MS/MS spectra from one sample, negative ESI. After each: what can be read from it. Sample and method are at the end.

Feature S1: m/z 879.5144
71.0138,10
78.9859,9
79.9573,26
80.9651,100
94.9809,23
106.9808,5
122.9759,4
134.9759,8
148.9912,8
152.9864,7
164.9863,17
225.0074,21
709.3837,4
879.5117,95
Fragment formulas: 225.0074 C6H9O7S-, 164.9863 C4H5O5S-, 94.9809 CH3O3S-, 80.9651 HO3S-. Ion formula probably C44H79O15S-. Collision energy 27.5.

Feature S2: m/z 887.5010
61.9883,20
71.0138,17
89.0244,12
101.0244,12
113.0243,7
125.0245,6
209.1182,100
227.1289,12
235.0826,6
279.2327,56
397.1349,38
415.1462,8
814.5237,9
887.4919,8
Fragments with one fitting formula: 125.0245 C6H5O3-, 113.0243 C5H5O3-, 101.0244 C4H5O3-, 89.0244 C3H5O3-, 71.0138 C3H3O2-. Collision energy 27.5.

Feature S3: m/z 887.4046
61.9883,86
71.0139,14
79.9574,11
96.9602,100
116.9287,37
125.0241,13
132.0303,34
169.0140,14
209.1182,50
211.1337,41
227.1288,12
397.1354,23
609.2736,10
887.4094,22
Fragments with one fitting formula: 71.0139 C3H3O2-. Collision energy 27.5.

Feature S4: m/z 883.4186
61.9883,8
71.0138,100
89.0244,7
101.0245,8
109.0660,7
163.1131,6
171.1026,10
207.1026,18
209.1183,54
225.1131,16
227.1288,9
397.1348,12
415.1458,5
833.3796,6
Fragments with one fitting formula: 171.1026 C9H15O3-, 163.1131 C11H15O-, 109.0660 C7H9O-, 101.0245 C4H5O3-, 89.0244 C3H5O3-, 71.0138 C3H3O2-. Collision energy 27.5.

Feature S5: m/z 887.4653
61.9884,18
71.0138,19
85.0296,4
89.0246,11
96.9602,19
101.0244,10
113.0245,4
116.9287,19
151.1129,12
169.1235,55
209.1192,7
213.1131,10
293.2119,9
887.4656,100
Ion formula probably C44H71O18-. Collision energy 27.5.

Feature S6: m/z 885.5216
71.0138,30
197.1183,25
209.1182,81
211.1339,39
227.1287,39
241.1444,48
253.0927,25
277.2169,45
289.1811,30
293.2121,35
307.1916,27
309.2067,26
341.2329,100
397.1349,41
Fragments with one fitting formula: 71.0138 C3H3O2-. Collision energy 27.5.

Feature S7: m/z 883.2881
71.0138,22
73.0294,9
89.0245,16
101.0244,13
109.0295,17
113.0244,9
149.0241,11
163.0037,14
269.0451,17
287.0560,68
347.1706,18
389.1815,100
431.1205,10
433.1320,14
Peaks explained: 389.1815 C18H29O9-, 347.1706 C16H27O8-, 287.0560 C15H11O6-, 71.0138 C3H3O2-. Ion formula probably C40H51O22-. Collision energy 27.5.

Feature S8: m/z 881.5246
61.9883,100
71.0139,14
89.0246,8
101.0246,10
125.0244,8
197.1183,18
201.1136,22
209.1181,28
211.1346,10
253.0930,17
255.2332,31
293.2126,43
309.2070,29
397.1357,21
Fragments with one fitting formula: 125.0244 C6H5O3-, 101.0246 C4H5O3-, 89.0246 C3H5O3-, 71.0139 C3H3O2-. Collision energy 27.5.

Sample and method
Species named by the depositors: Toxicodendron succedaneum
Mass spectrometer: Q Exactive
Data set: Reference metabolome of Toxicodendron succedaneum, several tissues, redundant spectra removed
